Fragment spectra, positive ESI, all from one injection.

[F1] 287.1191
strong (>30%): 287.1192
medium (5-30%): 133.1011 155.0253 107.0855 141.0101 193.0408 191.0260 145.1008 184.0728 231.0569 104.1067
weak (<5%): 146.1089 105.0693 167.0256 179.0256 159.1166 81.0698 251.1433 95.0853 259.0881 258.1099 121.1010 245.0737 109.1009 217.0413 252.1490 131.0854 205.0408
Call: Losses from the precursor: C2H4 to 259.0881, HCl to 251.1433, C4H8 to 231.0569. Fragments with one fitting formula: 159.1166 C12H15+, 145.1008 C11H13+, 133.1011 C10H13+, 131.0854 C10H11+, 121.1010 C9H13+, 109.1009 C8H13+, 107.0855 C8H11+, 105.0693 C8H9+, 104.1067 C5H14NO+, 95.0853 C7H11+, 81.0698 C6H9+. Often a marker: 104.1067 (choline); isomers are possible. Formula: undetermined. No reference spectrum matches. Eluted at 764 s.

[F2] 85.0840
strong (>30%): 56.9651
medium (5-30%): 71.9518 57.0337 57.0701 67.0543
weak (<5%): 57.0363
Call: The ion is C5H10N+. The selected precursor is its M+1 isotope peak. Eluted at 713 s.

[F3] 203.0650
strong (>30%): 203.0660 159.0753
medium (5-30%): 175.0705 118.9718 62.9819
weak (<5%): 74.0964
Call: Losses from the precursor: CO to 175.0705, CO2 to 159.0753. Formula: undetermined. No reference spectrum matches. Eluted at 793 s.

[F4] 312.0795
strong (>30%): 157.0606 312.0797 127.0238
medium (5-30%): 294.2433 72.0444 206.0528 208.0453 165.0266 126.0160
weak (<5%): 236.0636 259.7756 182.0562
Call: Fragments with one fitting formula: 157.0606 C6H9N2O3+, 72.0444 C3H6NO+. Ranked ion formulas (unconfirmed): C10H15N3NaO7+ (score 0.42, explains 85%). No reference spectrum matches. Eluted at 715 s.

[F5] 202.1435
strong (>30%): 114.1277 [C7H16N+ loss of C3H4O3]
medium (5-30%): 160.1330 [C8H18NO2+ loss of C2H2O] 156.1383 [C9H18NO+ loss of CH2O2]
weak (<5%): 66.0625
Call: [M+H]+ of C10H19NO3, probably N-Acetylaminooctanoic acid, CCCCCCC(NC(C)=O)C(=O)O. Class: Carboxylic acids and derivatives. Eluted at 742 s.
Possible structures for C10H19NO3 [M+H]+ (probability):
  73% N-Acetylaminooctanoic acid, CCCCCCC(NC(C)=O)C(=O)O
  27% not listed

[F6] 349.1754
strong (>30%): 120.0807 [C8H10N+] 166.0861 [C9H12NO2+ loss of C9H13NO3]
medium (5-30%): 156.1019 [C8H14NO2+ loss of C10H11NO3] 184.0734 [C9H12O4+•]
weak (<5%): 57.0702 [C4H9+] 71.0855 [C5H11+] 313.1787 128.1068 331.1886 121.1010 149.0593
Call: Likely formula C18H24N2O5 ([M+H]+, ion C18H25N2O5+). Class: Carboxylic acids and derivatives. Eluted at 807 s.

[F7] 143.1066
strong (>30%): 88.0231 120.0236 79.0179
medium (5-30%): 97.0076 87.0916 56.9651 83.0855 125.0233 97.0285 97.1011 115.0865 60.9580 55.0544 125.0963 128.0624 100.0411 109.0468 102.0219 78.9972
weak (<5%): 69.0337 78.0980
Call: Likely formula C8H14O2 ([M+H]+, ion C8H15O2+). Much of the strong signal is not assigned to this ion. Eluted at 717 s.

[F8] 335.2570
strong (>30%): 299.2361 [C21H31O+ loss of 2 H2O] 281.2262 [C21H29+ loss of 3 H2O] 217.1578 [C15H21O+ loss of C6H14O2]
medium (5-30%): 299.2020 92.0818 173.1330 [C13H17+ loss of C8H18O3] 253.1939 [C19H25+ loss of C2H10O3] 146.0355 317.2090 91.8630 138.0045 83.9411
Call: Likely formula C21H34O3 ([M+H]+, ion C21H35O3+). Class: Steroids and steroid derivatives. Eluted at 773 s.
Possible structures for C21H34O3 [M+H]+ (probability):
  22% CC(=O)C1CCC2C3CC(O)C4CC(O)CCC4(C)C3CCC12C
  15% 5alpha-pregnan-3alpha,11beta-diol-20-one, CC(=O)C1CCC2C3CCC4CC(O)CCC4(C)C3C(O)CC12C
  10% 3alpha,12alpha-Dihydroxy-5beta-pregnan-20-one, CC(=O)C1CCC2C3CCC4CC(O)CCC4(C)C3CC(O)C12C
  53% not listed

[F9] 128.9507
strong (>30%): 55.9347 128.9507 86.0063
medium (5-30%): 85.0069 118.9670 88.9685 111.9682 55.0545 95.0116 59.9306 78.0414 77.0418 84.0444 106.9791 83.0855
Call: Reads as inorganic or metal-containing ion. A better scan would help confirm this. Eluted at 798 s.

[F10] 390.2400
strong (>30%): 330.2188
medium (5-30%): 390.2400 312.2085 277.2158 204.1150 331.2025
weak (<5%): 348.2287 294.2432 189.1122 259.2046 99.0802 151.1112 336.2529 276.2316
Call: Losses from the precursor: C2H4O2 to 330.2188. Ranked ion formulas (unconfirmed): C19H37NO5P+ (score 0.50, explains 97%). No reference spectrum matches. Eluted at 760 s.

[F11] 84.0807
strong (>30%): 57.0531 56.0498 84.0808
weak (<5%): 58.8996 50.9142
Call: Likely formula C5H9N ([M+H]+, ion C5H10N+). Eluted at 849 s.

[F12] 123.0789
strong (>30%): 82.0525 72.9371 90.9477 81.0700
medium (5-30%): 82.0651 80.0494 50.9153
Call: Fragments with one fitting formula: 82.0651 C5H8N+, 81.0700 C6H9+, 80.0494 C5H6N+. Formula: undetermined. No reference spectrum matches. Eluted at 848 s.

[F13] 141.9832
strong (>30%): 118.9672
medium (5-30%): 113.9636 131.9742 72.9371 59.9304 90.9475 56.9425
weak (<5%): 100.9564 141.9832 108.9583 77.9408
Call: Reads as inorganic or metal-containing ion. Eluted at 801 s.

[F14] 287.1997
strong (>30%): 287.2006 [C19H27O2+ precursor] 269.1893 [C19H25O+ loss of H2O]
medium (5-30%): 180.0811 251.1786 [C19H23+ loss of 2 H2O] 254.0810 173.1322 [C13H17+ loss of C6H10O2] 211.1480 [C16H19+ loss of C3H8O2] 147.1161 [C11H15+ loss of C8H12O2] 159.1174 [C12H15+ loss of C7H12O2] 81.0698 [C6H9+] 97.0651 [C6H9O+ loss of C13H18O]
weak (<5%): 143.8993 89.0330 70.9106
Call: Likely formula C19H26O2 ([M+H]+, ion C19H27O2+). Class: Steroids and steroid derivatives. Eluted at 781 s.
Possible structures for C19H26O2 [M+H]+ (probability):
  15% CC12CCC3C(CC=C4CC(O)CCC43C)C1=CCC2=O
  5% CC12CCC3C(C=CC4=CCC(O)CC43C)C1CCC2=O
  5% CC12CCC3C(CC=C4CCCC(=O)C43C)C1CCC2=O
  75% not listed

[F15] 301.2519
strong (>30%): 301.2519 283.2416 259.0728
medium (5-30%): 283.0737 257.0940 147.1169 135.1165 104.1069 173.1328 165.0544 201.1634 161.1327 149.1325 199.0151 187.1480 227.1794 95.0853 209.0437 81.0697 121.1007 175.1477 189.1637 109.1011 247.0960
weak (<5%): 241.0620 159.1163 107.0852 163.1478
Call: The ion is C21H33O+. Eluted at 820 s.

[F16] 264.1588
strong (>30%): 166.0859 [C9H12NO2+ loss of C6H10O] 120.0806 [C8H10N+ loss of C7H12O3] 204.1149 [C13H16O2+•]
medium (5-30%): 71.0856 [C5H11+ loss of C10H11NO3] 99.0803 [C6H11O+ loss of C9H11NO2] 223.0642 168.1375 [C10H18NO+ loss of C5H4O2] 214.2612
weak (<5%): 225.1410 108.9337 86.9323 57.8890 52.0815
Call: Tentatively 2-(4-methylpentanoylamino)-3-phenylpropanoic acid, CC(C)CCC(=O)NC(Cc1ccccc1)C(=O)O or a related isomer (C15H21NO3, [M+H]+). Class: Carboxylic acids and derivatives. Eluted at 809 s.
Possible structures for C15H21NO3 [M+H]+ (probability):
  10% Phe-C6:0, CCCCCC(=O)NC(Cc1ccccc1)C(=O)O
  7% 2-(4-methylpentanoylamino)-3-phenylpropanoic acid, CC(C)CCC(=O)NC(Cc1ccccc1)C(=O)O
  83% not listed

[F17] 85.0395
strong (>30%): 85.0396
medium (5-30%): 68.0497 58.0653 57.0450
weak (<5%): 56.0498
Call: Likely formula C3H4N2O ([M+H]+, ion C3H5N2O+). Eluted at 853 s.

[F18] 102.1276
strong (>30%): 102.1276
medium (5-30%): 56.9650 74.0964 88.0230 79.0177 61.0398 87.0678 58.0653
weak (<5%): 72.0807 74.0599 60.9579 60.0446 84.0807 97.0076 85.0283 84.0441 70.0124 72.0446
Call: Tentative composition C6H16N+. Eluted at 765 s.

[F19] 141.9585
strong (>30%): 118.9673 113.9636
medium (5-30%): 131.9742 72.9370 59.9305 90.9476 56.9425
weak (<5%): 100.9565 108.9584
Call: Reads as inorganic or metal-containing ion. Eluted at 793 s.

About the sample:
Source: Homo sapiens
Run details: method: LC-MS/MS positive, data-dependent MS2 setting IE0; material: cord serum
Study: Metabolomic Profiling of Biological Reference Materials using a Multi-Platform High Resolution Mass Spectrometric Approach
Tags: Metabolomics, Biofluid
Accession: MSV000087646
